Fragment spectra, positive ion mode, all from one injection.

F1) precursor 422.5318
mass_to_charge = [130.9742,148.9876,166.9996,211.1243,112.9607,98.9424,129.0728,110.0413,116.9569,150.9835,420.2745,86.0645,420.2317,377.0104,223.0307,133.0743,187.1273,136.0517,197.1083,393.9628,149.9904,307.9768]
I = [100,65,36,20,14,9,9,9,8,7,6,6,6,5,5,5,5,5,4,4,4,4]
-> Reads as inorganic or metal-containing ion. Confidence 0.80. Elutes at 4.4 min.

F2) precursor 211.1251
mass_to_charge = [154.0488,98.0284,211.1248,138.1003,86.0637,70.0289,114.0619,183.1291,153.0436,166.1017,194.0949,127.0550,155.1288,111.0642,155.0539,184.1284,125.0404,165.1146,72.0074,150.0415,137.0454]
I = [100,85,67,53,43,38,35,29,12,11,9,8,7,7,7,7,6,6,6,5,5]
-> Neutral losses: CO to 183.1291. Elutes at 5.2 min.

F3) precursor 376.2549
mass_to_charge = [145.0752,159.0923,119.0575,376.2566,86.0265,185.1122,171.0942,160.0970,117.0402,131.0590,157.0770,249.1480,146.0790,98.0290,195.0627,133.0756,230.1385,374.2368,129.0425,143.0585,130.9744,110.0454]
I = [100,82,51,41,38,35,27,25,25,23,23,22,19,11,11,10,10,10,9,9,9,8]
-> Low-mass fragments fit 133.0756 C8H9N2+. Elutes at 5.6 min.

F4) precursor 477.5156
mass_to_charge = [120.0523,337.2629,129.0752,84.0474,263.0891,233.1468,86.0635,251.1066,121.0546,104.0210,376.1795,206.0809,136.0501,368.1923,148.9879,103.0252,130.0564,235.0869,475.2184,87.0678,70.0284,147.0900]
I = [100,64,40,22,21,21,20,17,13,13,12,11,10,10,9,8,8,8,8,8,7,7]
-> Low-mass fragments fit 136.0501 C6H6N3O+, 70.0284 C3H4NO+. Elutes at 4.7 min.

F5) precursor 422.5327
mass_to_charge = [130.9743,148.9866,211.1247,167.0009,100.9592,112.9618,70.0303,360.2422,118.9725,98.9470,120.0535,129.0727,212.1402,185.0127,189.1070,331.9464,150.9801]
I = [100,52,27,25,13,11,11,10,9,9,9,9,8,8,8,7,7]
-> Reads as inorganic or metal-containing ion. Confidence 0.80. Elutes at 5.1 min.

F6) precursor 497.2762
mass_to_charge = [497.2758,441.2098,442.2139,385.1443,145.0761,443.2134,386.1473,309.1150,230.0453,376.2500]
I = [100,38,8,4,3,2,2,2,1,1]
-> Tentative composition C26H34N8NaO+. A better scan would help confirm this. Elutes at 5.7 min.

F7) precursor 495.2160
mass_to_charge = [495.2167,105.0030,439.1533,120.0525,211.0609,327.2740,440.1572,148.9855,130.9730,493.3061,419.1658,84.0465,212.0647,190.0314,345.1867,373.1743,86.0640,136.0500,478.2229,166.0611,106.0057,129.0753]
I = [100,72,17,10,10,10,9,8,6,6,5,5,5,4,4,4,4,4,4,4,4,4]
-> Neutral losses: C4H8 to 439.1533. Low-mass fragments fit 136.0500 C6H6N3O+. Elutes at 5.1 min.

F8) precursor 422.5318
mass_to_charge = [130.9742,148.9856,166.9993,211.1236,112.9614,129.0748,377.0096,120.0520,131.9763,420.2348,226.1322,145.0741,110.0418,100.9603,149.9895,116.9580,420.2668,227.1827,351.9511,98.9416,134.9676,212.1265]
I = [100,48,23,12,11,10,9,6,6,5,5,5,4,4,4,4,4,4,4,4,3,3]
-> Reads as inorganic or metal-containing ion. Confidence 0.80. Elutes at 4.4 min.

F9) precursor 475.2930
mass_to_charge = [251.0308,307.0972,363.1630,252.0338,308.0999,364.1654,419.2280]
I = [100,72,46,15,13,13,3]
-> Tentative composition C26H35N8O+. Another ion of the same compound would help confirm this. Some main peaks are unassigned, so the spectrum may be mixed. Elutes at 5.7 min.

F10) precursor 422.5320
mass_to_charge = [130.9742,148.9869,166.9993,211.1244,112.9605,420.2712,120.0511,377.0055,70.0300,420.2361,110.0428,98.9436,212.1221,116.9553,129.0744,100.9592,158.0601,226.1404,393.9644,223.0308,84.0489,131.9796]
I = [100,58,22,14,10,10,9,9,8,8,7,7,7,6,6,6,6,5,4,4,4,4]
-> Reads as inorganic or metal-containing ion. Confidence 0.80. Elutes at 4.4 min.

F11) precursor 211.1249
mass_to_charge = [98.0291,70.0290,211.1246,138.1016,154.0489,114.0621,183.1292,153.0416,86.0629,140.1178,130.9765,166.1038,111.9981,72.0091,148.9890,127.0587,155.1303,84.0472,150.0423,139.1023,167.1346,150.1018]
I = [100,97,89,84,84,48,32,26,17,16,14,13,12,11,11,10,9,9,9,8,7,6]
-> Neutral losses: CO to 183.1292, CH3NO to 166.1038. Elutes at 4.6 min.

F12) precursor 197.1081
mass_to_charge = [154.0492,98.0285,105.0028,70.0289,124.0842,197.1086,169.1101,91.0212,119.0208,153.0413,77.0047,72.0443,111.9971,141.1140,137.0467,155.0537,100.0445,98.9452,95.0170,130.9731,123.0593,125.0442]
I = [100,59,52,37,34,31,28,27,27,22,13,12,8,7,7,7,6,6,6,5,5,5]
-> Unknown. Elutes at 4.7 min.

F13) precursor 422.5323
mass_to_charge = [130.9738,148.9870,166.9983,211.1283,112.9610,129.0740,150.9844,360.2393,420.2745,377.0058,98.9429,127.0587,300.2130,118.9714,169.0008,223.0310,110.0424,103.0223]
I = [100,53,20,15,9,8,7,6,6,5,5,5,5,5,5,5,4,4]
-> Reads as inorganic or metal-containing ion. Confidence 0.80. Elutes at 5.0 min.

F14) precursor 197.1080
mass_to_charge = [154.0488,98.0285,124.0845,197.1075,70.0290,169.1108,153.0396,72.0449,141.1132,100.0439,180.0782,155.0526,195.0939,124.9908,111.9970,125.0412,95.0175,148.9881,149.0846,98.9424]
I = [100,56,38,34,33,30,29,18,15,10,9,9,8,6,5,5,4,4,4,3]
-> No confident match or formula. Elutes at 4.7 min.

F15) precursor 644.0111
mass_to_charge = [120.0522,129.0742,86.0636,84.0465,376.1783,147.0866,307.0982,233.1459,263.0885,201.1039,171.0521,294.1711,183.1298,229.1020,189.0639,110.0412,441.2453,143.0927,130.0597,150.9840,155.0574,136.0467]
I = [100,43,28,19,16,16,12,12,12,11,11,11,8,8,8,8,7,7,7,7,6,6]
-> Low-mass fragments fit 143.0927 C5H11N4O+. Elutes at 4.5 min.

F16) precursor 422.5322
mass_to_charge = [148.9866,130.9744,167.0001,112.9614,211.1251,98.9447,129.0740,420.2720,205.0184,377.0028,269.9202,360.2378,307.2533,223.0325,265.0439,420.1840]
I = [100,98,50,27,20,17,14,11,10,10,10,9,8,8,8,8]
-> Reads as inorganic or metal-containing ion. Confidence 0.80. Elutes at 5.1 min.

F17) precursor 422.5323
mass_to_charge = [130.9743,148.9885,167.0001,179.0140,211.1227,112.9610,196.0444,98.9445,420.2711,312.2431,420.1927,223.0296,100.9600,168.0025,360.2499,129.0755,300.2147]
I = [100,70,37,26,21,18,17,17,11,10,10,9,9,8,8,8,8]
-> Reads as inorganic or metal-containing ion. A better scan would help confirm this. Confidence 0.78. Elutes at 5.1 min.

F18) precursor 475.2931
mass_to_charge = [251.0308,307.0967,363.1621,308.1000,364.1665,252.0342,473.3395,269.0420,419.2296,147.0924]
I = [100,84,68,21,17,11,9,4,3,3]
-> Tentative composition C26H35N8O+. Another ion of the same compound would help confirm this. Some main peaks are unassigned, so the spectrum may be mixed. Elutes at 5.6 min.

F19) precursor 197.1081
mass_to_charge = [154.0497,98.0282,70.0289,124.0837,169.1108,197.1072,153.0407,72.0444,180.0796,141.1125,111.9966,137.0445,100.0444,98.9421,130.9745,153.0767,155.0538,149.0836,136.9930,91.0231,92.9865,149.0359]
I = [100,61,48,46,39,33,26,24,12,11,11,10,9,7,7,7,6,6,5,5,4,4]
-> Unassigned. Elutes at 4.7 min.

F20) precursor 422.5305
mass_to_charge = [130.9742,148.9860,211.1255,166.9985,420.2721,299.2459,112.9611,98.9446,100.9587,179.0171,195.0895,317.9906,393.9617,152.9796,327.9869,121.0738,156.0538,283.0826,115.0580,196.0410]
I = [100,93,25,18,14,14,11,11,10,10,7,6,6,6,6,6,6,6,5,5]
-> Reads as inorganic or metal-containing ion. Confidence 0.80. Elutes at 5.0 min.

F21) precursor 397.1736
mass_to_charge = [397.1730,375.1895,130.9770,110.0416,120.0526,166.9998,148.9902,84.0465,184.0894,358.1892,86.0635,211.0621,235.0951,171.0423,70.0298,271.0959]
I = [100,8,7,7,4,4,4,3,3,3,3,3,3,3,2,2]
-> Tentative composition C20H26N2NaO5+. A better scan would help confirm this. Elutes at 4.6 min.

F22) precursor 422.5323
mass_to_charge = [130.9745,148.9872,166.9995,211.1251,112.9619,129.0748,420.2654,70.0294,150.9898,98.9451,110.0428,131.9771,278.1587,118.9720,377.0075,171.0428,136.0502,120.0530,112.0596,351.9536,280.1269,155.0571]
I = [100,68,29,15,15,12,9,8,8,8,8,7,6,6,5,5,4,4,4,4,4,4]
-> Reads as inorganic or metal-containing ion. Confidence 0.80. Elutes at 4.5 min.

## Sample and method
Source: Staphylococcus sp.
Mass spectrometer: impact HD
Study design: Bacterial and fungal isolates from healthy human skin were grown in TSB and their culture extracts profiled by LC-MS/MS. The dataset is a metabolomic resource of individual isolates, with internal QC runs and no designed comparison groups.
Setting: human skin isolate
Material: culture extract of skin isolate
Extract: SPE HLB, 100% MeOH elution
Medium: TSB
Dataset: Human Skin Microbiome Isolates
